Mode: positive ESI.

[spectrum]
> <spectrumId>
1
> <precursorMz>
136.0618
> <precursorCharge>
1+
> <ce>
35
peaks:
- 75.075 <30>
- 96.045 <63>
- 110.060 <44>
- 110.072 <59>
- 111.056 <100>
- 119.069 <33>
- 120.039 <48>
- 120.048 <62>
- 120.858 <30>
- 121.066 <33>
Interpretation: Tentative composition C5H6N5+. Some main peaks are unassigned, so the spectrum may be mixed. Retention 3.9 min.

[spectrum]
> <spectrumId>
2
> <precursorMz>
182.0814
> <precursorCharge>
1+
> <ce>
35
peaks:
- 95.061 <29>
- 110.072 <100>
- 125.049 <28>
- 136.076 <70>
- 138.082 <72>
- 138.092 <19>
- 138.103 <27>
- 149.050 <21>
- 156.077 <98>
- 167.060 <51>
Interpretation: Tentative composition C9H12NO3+. Retention 6.6 min.

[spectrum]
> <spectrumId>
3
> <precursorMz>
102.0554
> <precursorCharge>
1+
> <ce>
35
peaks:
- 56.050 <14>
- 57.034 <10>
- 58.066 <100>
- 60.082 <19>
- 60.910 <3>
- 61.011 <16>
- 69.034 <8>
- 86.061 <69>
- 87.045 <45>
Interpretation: Composition C4H8NO2+; not identified further. Retention 7.2 min.

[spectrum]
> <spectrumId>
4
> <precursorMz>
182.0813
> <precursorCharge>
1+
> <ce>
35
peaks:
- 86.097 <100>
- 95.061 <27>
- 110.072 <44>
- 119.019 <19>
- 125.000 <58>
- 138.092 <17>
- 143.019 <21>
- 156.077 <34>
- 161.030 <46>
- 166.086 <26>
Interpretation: C9H12NO3+; most likely C9H11NO3 as [M+H]+. No structure assigned. Retention 7.2 min.

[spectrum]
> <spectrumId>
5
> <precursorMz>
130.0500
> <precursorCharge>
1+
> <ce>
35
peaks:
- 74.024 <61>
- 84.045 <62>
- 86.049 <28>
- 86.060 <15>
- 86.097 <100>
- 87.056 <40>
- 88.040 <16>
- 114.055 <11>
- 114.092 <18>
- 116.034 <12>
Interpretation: Composition C5H8NO3+; not identified further. Possibly formed in the source. Some main peaks are unassigned, so the spectrum may be mixed. Retention 7.8 min.

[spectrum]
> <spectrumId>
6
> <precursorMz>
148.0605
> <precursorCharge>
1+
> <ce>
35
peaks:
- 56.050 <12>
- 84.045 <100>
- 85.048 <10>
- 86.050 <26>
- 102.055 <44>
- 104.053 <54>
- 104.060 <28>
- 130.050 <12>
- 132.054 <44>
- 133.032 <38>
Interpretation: [M+H]+ of C5H9NO4, probably glutamic acid, NC(CCC(=O)O)C(=O)O. Some main peaks are unassigned, so the spectrum may be mixed. Retention 8.6 min.

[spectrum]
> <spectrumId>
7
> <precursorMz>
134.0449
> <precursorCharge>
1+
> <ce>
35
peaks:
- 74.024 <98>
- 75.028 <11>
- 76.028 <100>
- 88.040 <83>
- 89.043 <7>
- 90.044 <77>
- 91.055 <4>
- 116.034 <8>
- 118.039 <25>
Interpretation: Composition C4H8NO4+; not identified further. This scan alone may not settle the call. Some main peaks are unassigned, so the spectrum may be mixed. Retention 8.6 min.

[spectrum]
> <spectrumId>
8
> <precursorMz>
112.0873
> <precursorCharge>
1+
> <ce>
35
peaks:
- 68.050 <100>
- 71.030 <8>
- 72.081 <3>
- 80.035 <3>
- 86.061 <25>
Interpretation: C5H10N3+; most likely C5H9N3 as [M+H]+. No structure assigned. (p = 0.83). Retention 12.9 min.
Assigned peaks: 68.050: C4H6N+ (loss of CH4N2)
Candidates for C5H9N3 [M+H]+, with the chance of each: Histamine, NCCc1c[nH]cn1 0.24 | not listed 0.76

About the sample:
Organism or sample type: Saccharomyces cerevisiae
Mass spectrometer: Thermo Q Exactive Orbitrap
Preparation in this study: Cells washed with ammonium acetate, extracted in 80% methanol at -80C, dried and reconstituted in 50% acetonitrile; HILIC (ZIC-pHILIC, pH 9.7) on Vanquish UHPLC with Q Exactive, polarity switching, full scan 70-1000.
Run details: genotype: histone H3 H113N mutant; material: yeast cells; extract: 80% methanol; medium: yeast Synthetic Complete Medium
Study: A pathogenic role for histone H3 copper reductase activity in a yeast model of Friedreich’s Ataxia
Repository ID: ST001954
